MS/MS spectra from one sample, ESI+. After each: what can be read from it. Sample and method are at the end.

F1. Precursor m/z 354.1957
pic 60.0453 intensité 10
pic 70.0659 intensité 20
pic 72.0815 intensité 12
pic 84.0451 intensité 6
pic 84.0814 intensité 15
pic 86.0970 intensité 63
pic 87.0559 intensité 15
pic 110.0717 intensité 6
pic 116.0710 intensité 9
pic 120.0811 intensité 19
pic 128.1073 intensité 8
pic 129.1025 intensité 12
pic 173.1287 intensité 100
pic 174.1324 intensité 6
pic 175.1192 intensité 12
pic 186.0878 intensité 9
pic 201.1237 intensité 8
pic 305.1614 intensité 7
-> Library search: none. Candidate ion formulas, none certain: C16H28N5O2S+, score 0.13. Low-mass fragments fit 120.0811 C8H10N+, 87.0559 C3H7N2O+, 86.0970 C5H12N+, 84.0814 C5H10N+, 70.0659 C4H8N+. Commonly read as 120.0811 (phenylalanine immonium), 86.0970 (leucine or isoleucine immonium), 70.0659 (proline immonium), though other structures fit. Elutes at 493 s.

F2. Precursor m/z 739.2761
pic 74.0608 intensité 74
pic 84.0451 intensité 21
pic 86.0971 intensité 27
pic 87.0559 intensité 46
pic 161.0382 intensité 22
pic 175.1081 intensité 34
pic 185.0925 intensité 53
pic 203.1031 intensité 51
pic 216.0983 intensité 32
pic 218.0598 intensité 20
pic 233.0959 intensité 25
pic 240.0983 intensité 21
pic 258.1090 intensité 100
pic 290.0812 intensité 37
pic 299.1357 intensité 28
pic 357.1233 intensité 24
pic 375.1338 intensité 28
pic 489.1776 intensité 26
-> Likely formula C27H46N8O12S2 ([M+H]+, ion C27H47N8O12S2+). Elutes at 503 s.

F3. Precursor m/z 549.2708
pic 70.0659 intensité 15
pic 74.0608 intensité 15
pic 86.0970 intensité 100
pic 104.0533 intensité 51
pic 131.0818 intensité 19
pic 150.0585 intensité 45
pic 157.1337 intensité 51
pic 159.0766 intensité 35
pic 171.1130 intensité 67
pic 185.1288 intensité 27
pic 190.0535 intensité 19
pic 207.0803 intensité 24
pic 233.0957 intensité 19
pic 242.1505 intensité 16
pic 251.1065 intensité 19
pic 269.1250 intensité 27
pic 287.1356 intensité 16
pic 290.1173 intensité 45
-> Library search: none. No confident formula. Low-mass fragments fit 159.0766 C6H11N2O3+, 131.0818 C5H11N2O2+, 86.0970 C5H12N+, 74.0608 C3H8NO+, 70.0659 C4H8N+. Commonly read as 86.0970 (leucine or isoleucine immonium), 70.0659 (proline immonium), though other structures fit. Elutes at 507 s.

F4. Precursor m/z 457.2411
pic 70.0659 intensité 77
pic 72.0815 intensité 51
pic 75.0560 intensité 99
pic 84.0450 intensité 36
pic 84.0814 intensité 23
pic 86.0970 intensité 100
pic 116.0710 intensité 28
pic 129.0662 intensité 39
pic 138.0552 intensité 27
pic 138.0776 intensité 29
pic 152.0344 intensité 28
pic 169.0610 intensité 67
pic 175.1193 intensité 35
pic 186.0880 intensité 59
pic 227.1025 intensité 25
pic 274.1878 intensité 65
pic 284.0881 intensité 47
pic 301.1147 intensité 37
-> Best ion formula, uncertain: C19H33N6O7+. This spectrum alone may not be enough to confirm it. Elutes at 495 s.

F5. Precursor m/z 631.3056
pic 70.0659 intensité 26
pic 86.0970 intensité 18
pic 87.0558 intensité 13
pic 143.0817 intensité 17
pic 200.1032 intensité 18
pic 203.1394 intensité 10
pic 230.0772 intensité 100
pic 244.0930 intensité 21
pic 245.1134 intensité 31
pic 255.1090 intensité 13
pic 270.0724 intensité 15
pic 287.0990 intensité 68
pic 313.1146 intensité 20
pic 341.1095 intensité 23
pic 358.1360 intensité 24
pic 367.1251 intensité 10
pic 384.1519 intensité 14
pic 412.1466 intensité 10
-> Fragment formulas: 245.1134 C10H17N2O5+, 244.0930 C9H14N3O5+, 230.0772 C8H12N3O5+, 70.0659 C4H8N+. Likely formula C25H42N8O11 ([M+H]+, ion C25H43N8O11+). Elutes at 500 s.

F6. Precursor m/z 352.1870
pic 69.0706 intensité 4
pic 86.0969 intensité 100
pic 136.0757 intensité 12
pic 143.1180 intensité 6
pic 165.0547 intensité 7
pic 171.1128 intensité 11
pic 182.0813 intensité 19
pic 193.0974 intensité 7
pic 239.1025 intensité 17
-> Fragment formulas: 239.1025 C11H15N2O4+, 182.0813 C9H12NO3+, 171.1128 C8H15N2O2+, 165.0547 C9H9O3+, 136.0757 C8H10NO+, 86.0969 C5H12N+. Tentatively Gly-Ile-Tyr, CCC(C)C(NC(=O)CN)C(=O)NC(Cc1ccc(O)cc1)C(=O)O or a related isomer (C17H25N3O5, [M+H]+). Elutes at 502 s.
Ranked candidates for C17H25N3O5 [M+H]+: Gly-Leu-Tyr, CC(C)CC(NC(=O)CN)C(=O)NC(Cc1ccc(O)cc1)C(=O)O, p=7%; Gly-Ile-Tyr, CCC(C)C(NC(=O)CN)C(=O)NC(Cc1ccc(O)cc1)C(=O)O, p=6%; Ile-Gly-Tyr, CCC(C)C(N)C(=O)NCC(=O)NC(Cc1ccc(O)cc1)C(=O)O, p=6%; Leu-Gly-Tyr, CC(C)CC(N)C(=O)NCC(=O)NC(Cc1ccc(O)cc1)C(=O)O, p=5%; not listed, p=76%

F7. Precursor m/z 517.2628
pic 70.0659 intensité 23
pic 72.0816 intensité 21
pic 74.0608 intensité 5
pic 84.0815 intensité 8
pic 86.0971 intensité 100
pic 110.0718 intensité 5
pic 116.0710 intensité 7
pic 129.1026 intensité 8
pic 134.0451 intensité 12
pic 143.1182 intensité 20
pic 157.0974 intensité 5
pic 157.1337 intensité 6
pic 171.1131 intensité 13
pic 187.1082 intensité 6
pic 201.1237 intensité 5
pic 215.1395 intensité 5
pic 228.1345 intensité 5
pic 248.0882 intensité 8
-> Best ion formula, uncertain: C21H37N6O9+. This spectrum alone may not be enough to confirm it. Elutes at 503 s.

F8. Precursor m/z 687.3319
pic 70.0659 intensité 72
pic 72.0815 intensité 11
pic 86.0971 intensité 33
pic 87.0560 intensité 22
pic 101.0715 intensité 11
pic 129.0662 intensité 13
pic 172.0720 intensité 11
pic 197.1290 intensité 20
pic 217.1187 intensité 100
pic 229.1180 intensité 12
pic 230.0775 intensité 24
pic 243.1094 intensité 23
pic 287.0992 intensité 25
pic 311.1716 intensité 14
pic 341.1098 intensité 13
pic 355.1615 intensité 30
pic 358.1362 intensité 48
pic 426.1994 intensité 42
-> Main product ions: 230.0775 C8H12N3O5+, 217.1187 C9H17N2O4+, 197.1290 C10H17N2O2+, 87.0560 C3H7N2O+, 86.0971 C5H12N+, 70.0659 C4H8N+. Likely formula C28H46N8O12 ([M+H]+, ion C28H47N8O12+). Class: Polypeptides. Elutes at 503 s.

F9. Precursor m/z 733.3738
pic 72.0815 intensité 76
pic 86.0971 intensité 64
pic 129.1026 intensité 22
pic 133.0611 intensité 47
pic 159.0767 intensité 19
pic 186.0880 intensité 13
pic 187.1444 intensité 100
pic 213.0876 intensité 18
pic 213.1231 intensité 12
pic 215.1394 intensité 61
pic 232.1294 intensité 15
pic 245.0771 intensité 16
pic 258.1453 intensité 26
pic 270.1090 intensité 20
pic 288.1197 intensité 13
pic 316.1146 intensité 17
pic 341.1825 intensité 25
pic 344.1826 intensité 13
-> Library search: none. No confident formula. Low-mass fragments fit 159.0767 C6H11N2O3+, 86.0971 C5H12N+, 72.0815 C4H10N+. Commonly read as 86.0971 (leucine or isoleucine immonium), though other structures fit. Elutes at 497 s.

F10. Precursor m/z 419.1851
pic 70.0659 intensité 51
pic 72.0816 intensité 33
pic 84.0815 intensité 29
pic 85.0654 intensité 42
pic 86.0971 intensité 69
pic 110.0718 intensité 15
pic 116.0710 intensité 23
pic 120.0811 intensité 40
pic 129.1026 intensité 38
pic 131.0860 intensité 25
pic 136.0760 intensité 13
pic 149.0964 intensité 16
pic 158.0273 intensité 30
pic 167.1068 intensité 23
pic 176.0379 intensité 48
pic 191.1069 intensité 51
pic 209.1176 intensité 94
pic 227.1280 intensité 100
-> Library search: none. Candidate ion formulas, none certain: C18H31N2O7S+, score 0.67. Top candidate: [M+H]+ of C18H30N2O7S. Under C18H31N2O7S+: peaks explained: 227.1280 C12H19O4+, 209.1176 C12H17O3+. Elutes at 496 s.

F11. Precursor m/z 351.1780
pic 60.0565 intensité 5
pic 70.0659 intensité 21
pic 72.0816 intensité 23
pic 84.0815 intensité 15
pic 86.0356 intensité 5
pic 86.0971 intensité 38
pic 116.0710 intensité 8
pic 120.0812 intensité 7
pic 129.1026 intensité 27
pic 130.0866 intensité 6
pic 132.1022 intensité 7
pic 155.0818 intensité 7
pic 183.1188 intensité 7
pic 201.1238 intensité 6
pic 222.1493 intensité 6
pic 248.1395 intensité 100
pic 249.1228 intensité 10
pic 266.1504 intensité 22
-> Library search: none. No confident formula. Low-mass fragments fit 116.0710 C5H10NO2+, 86.0971 C5H12N+, 84.0815 C5H10N+, 72.0816 C4H10N+, 70.0659 C4H8N+. Commonly read as 86.0971 (leucine or isoleucine immonium), 84.0815 (lysine or pipecolate immonium), 70.0659 (proline immonium), though other structures fit. Elutes at 507 s.

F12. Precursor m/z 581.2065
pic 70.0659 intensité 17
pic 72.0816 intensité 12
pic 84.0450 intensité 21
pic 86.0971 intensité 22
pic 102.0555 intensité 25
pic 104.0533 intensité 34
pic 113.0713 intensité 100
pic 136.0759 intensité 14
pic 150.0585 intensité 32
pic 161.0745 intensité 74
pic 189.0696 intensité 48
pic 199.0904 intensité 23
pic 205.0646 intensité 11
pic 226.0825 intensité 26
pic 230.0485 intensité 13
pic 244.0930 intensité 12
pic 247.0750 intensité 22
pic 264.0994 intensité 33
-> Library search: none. No confident formula. Low-mass fragments fit 113.0713 C5H9N2O+, 102.0555 C4H8NO2+, 86.0971 C5H12N+, 84.0450 C4H6NO+, 70.0659 C4H8N+. Commonly read as 86.0971 (leucine or isoleucine immonium), 84.0450 (glutamate or glutamine fragment), 70.0659 (proline immonium), though other structures fit. Elutes at 498 s.

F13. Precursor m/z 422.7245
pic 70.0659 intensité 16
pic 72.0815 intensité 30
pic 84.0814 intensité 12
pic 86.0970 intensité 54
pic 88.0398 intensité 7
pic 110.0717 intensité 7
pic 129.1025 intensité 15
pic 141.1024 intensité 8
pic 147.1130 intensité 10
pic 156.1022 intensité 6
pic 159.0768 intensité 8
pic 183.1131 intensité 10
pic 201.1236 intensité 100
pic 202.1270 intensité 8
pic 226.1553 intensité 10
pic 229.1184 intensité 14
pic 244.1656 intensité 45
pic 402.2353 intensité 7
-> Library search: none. No confident formula. Low-mass fragments fit 147.1130 C6H15N2O2+, 86.0970 C5H12N+, 84.0814 C5H10N+, 72.0815 C4H10N+, 70.0659 C4H8N+. Commonly read as 86.0970 (leucine or isoleucine immonium), 70.0659 (proline immonium), though other structures fit. Elutes at 502 s.

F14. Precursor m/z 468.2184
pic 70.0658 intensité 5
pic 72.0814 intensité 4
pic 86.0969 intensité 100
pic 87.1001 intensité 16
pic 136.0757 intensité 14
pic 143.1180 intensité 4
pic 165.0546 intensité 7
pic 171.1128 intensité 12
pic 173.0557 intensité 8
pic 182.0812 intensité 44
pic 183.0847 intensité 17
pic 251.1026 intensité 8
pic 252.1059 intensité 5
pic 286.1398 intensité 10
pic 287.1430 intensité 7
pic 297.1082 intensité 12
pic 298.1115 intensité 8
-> Likely formula C21H30N4O8 ([M+H]+, ion C21H31N4O8+). Class: Polypeptides. The selected precursor is its M+1 isotope peak. Elutes at 499 s.

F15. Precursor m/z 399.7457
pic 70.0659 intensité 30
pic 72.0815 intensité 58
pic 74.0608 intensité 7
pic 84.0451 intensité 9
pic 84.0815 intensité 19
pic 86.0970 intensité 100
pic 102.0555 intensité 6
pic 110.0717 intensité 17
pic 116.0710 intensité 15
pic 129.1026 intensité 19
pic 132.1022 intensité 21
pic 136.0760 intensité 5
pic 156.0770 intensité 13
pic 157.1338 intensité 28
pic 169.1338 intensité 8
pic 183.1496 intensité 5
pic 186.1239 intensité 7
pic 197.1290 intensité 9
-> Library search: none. No confident formula. Low-mass fragments fit 110.0717 C5H8N3+, 86.0970 C5H12N+, 84.0815 C5H10N+, 72.0815 C4H10N+, 70.0659 C4H8N+. Commonly read as 110.0717 (histidine immonium), 86.0970 (leucine or isoleucine immonium), 84.0815 (lysine or pipecolate immonium), though other structures fit. Elutes at 501 s.

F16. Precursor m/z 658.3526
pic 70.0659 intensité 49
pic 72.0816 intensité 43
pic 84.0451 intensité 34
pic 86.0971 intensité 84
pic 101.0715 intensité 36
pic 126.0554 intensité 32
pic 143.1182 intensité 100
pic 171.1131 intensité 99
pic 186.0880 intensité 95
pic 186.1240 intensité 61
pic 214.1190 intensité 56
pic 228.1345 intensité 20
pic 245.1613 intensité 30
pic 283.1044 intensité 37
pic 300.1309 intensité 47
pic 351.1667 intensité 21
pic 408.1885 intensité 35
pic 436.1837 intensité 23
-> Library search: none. No confident formula. Low-mass fragments fit 101.0715 C4H9N2O+, 86.0971 C5H12N+, 84.0451 C4H6NO+, 72.0816 C4H10N+, 70.0659 C4H8N+. Commonly read as 86.0971 (leucine or isoleucine immonium), 84.0451 (glutamate or glutamine fragment), 70.0659 (proline immonium), though other structures fit. Elutes at 499 s.

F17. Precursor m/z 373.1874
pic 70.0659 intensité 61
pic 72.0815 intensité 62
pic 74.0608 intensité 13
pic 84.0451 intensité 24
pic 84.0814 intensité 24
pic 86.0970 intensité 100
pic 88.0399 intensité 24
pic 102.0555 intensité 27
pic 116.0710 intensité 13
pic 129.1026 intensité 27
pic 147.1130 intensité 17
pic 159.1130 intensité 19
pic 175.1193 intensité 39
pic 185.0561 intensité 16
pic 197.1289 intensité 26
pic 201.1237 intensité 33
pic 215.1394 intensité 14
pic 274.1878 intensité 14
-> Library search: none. Candidate ion formulas, none certain: C19H25N4O4+, score 0.49. Low-mass fragments fit 102.0555 C4H8NO2+, 86.0970 C5H12N+, 84.0451 C4H6NO+, 72.0815 C4H10N+, 70.0659 C4H8N+. Commonly read as 86.0970 (leucine or isoleucine immonium), 84.0451 (glutamate or glutamine fragment), 70.0659 (proline immonium), though other structures fit. Elutes at 495 s.

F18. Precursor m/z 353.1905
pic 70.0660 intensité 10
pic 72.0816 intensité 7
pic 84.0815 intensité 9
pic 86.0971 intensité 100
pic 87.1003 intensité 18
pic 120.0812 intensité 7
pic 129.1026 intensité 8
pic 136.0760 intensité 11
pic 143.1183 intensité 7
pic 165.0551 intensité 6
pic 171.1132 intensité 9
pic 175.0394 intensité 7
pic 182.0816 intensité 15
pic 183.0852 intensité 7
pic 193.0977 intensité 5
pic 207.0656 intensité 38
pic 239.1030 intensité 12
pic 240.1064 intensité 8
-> Likely formula C17H25N3O5 ([M+H]+, ion C17H26N3O5+). The selected precursor is its M+1 isotope peak. Elutes at 503 s.

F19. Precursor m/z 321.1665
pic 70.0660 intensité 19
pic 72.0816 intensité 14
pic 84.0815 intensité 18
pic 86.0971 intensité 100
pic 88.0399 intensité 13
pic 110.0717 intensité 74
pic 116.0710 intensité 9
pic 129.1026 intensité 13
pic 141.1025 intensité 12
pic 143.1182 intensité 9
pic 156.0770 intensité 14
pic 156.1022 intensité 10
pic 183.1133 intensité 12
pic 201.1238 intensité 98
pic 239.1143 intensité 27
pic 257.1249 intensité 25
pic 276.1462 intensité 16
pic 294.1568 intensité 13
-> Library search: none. No confident formula. Neutral losses: HCN to 294.1568, CH3NO to 276.1462, C6H12O6 to 141.1025. Low-mass fragments fit 156.0770 C6H10N3O2+, 110.0717 C5H8N3+, 86.0971 C5H12N+, 84.0815 C5H10N+, 70.0660 C4H8N+. Commonly read as 110.0717 (histidine immonium), 86.0971 (leucine or isoleucine immonium), 84.0815 (lysine or pipecolate immonium), though other structures fit. Elutes at 495 s.

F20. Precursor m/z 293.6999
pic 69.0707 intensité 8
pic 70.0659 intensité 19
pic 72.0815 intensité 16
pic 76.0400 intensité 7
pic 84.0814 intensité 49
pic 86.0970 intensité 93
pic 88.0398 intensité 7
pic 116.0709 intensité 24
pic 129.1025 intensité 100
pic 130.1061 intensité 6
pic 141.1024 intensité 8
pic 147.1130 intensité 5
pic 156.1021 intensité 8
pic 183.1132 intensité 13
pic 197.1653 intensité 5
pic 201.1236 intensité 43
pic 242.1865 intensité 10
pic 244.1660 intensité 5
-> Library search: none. No confident formula. Low-mass fragments fit 86.0970 C5H12N+, 84.0814 C5H10N+, 72.0815 C4H10N+, 70.0659 C4H8N+, 69.0707 C5H9+. Commonly read as 86.0970 (leucine or isoleucine immonium), 84.0814 (lysine or pipecolate immonium), 70.0659 (proline immonium), though other structures fit. Elutes at 507 s.

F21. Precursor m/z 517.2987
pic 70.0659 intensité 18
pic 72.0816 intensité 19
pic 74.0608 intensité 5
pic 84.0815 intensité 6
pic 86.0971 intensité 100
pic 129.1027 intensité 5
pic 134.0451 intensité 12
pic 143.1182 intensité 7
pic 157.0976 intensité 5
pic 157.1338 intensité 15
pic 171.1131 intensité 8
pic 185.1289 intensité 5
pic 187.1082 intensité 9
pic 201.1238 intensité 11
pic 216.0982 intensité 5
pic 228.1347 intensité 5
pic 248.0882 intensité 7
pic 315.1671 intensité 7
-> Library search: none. No confident formula. Low-mass fragments fit 86.0971 C5H12N+, 84.0815 C5H10N+, 74.0608 C3H8NO+, 72.0816 C4H10N+, 70.0659 C4H8N+. Commonly read as 86.0971 (leucine or isoleucine immonium), 70.0659 (proline immonium), though other structures fit. Elutes at 501 s.

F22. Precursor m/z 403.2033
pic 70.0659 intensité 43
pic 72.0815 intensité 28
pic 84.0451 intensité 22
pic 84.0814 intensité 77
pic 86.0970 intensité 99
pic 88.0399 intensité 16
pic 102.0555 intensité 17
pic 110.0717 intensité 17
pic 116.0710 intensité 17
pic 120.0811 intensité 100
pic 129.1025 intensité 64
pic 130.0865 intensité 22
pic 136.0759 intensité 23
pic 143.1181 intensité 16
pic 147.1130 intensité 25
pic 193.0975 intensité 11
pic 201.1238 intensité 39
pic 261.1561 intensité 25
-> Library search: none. No confident formula. Low-mass fragments fit 120.0811 C8H10N+, 86.0970 C5H12N+, 84.0814 C5H10N+, 72.0815 C4H10N+, 70.0659 C4H8N+. Commonly read as 120.0811 (phenylalanine immonium), 86.0970 (leucine or isoleucine immonium), 84.0814 (lysine or pipecolate immonium), though other structures fit. Elutes at 502 s.

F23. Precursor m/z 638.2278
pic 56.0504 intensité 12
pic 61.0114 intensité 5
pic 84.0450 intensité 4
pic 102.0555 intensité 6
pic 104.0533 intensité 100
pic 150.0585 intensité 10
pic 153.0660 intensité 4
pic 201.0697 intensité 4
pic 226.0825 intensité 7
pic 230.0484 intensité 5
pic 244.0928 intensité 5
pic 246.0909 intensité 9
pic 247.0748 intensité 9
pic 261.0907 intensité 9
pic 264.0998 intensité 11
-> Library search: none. No confident formula. Low-mass fragments fit 102.0555 C4H8NO2+, 56.0504 C3H6N+. Elutes at 500 s.

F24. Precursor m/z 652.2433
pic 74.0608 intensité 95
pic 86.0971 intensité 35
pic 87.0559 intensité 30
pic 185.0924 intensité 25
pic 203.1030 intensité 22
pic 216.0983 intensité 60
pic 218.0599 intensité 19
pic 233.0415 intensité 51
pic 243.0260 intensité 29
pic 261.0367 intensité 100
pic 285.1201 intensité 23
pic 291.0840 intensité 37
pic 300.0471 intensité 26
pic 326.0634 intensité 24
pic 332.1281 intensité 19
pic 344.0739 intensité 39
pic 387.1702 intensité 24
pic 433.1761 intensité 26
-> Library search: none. No confident formula. Low-mass fragments fit 87.0559 C3H7N2O+, 86.0971 C5H12N+, 74.0608 C3H8NO+. Elutes at 504 s.

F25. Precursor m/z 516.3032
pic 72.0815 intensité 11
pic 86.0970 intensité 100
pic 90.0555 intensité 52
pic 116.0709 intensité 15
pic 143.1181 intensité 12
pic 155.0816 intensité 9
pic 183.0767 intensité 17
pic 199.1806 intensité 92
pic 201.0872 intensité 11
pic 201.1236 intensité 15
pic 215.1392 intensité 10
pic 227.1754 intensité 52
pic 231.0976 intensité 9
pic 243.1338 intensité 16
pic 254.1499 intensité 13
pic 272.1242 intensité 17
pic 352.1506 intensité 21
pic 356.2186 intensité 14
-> Main product ions: 272.1242 C11H18N3O5+, 199.1806 C11H23N2O+, 183.0767 C8H11N2O3+, 116.0709 C5H10NO2+, 90.0555 C3H8NO2+, 86.0970 C5H12N+. Best ion formula, uncertain: C23H42N5O8+. Elutes at 495 s.

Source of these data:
Species: Mus musculus
Instrument: Q-Exactive
Study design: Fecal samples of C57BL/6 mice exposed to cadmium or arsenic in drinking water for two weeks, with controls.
Material: feces
Time: 2 weeks exposure
Medium: drinking water
Method: nanoLC Q-Exactive positive DDA
Strain: C57BL/6
Dataset: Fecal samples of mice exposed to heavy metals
